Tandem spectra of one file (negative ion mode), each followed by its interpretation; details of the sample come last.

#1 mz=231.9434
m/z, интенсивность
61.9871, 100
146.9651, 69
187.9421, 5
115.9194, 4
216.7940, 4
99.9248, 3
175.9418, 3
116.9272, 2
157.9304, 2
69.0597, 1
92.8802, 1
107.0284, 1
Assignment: Reads as inorganic or metal-containing ion. (p = 0.80). RT 14.3 min. CE 30.

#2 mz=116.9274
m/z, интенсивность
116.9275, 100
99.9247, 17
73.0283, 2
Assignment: Reads as inorganic or metal-containing ion. A better scan would help confirm this. (p = 0.78). RT 14.3 min. CE 30.

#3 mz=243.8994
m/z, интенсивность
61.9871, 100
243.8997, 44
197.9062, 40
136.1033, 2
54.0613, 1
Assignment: Reads as inorganic or metal-containing ion. (p = 0.65). RT 14.3 min. CE 30.

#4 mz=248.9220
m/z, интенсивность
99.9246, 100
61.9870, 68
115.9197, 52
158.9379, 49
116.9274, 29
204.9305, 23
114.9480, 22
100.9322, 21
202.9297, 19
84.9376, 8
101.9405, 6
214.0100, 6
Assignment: Reads as inorganic or metal-containing ion. (p = 0.80). RT 14.3 min. CE 30.

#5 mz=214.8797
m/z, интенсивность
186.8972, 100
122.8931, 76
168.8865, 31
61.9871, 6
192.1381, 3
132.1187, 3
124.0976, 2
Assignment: Reads as inorganic or metal-containing ion. (p = 0.80). RT 14.4 min. CE 30.

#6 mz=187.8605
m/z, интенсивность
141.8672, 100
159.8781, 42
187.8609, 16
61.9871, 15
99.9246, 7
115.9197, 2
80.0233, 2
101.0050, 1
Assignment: Reads as inorganic or metal-containing ion. (p = 0.80). RT 14.4 min. CE 30.

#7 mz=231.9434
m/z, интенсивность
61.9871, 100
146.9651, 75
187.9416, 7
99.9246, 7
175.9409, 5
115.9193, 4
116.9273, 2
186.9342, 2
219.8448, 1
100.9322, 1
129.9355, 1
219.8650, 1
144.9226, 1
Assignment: Reads as inorganic or metal-containing ion. (p = 0.80). RT 14.4 min. CE 30.

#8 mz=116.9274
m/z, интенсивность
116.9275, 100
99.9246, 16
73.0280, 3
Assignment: Reads as inorganic or metal-containing ion. A better scan would help confirm this. (p = 0.78). RT 14.4 min. CE 30.

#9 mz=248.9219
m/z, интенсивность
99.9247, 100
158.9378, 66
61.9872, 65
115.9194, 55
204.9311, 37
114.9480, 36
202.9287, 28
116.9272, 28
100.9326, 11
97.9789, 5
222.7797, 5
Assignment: Reads as inorganic or metal-containing ion. (p = 0.80). RT 14.4 min. CE 30.

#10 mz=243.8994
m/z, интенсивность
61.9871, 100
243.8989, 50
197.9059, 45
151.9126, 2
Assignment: Reads as inorganic or metal-containing ion. A better scan would help confirm this. (p = 0.78). RT 14.4 min. CE 30.

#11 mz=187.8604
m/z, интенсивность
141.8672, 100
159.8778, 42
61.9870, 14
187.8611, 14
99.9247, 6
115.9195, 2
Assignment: Reads as inorganic or metal-containing ion. (p = 0.80). RT 14.4 min. CE 30.

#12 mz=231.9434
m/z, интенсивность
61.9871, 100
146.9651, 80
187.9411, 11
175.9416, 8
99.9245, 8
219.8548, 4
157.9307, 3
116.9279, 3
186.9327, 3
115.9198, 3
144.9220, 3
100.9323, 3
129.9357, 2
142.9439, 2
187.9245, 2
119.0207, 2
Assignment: Reads as inorganic or metal-containing ion. (p = 0.80). RT 14.4 min. CE 30.

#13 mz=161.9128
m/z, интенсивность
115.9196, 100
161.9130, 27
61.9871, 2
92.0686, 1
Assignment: Reads as inorganic or metal-containing ion. A better scan would help confirm this. (p = 0.74). RT 14.4 min. CE 30.

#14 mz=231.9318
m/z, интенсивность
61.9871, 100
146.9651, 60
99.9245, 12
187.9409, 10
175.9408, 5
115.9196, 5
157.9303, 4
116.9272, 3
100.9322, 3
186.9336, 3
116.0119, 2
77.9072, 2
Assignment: Reads as inorganic or metal-containing ion. (p = 0.80) The spectrum may be mixed. RT 14.4 min. CE 30.

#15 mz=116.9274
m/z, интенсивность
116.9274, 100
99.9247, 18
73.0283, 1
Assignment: Reads as inorganic or metal-containing ion. A better scan would help confirm this. (p = 0.78). RT 14.4 min. CE 30.

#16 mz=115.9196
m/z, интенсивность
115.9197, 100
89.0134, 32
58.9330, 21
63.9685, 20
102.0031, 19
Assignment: Reads as inorganic or metal-containing ion. A better scan would help confirm this. (p = 0.76). RT 14.5 min. CE 30.

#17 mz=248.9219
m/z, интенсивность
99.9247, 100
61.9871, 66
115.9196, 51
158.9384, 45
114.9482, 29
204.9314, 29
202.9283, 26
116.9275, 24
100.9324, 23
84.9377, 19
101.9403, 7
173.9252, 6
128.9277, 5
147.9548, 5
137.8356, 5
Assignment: Reads as inorganic or metal-containing ion. (p = 0.80). RT 14.5 min. CE 30.

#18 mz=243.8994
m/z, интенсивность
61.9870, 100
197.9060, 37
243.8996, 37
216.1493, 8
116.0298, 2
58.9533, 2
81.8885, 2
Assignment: Reads as inorganic or metal-containing ion. A better scan would help confirm this. (p = 0.78). RT 14.5 min. CE 30.

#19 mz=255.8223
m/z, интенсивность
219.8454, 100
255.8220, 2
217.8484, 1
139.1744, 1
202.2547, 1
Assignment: Reads as inorganic or metal-containing ion. (p = 0.65). RT 14.5 min. CE 30.

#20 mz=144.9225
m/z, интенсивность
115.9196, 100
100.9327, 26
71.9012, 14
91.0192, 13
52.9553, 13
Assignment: Reads as inorganic or metal-containing ion. A better scan would help confirm this. (p = 0.74). RT 14.5 min. CE 30.

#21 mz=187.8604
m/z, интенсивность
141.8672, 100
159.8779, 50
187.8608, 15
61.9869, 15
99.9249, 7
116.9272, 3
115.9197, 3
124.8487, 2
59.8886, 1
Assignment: Reads as inorganic or metal-containing ion. (p = 0.80). RT 14.5 min. CE 30.

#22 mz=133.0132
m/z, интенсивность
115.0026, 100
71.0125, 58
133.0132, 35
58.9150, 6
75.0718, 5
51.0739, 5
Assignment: The ion is C4H5O5-. A better scan would help confirm this. (p = 0.95). RT 14.5 min. CE 30.
Annotated peaks: m/z 71.0125 C3H3O2- loss of CH2O3; m/z 115.0026 C4H3O4- loss of H2O; m/z 133.0132 precursor

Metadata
Source: Arabidopsis thaliana
Mass spectrometer: Thermo Q Exactive HF hybrid Orbitrap
Method: HILIC amide, negative mode
Material: plant tissue
Project: Arabidopsis Nit1 knockout metabolomics
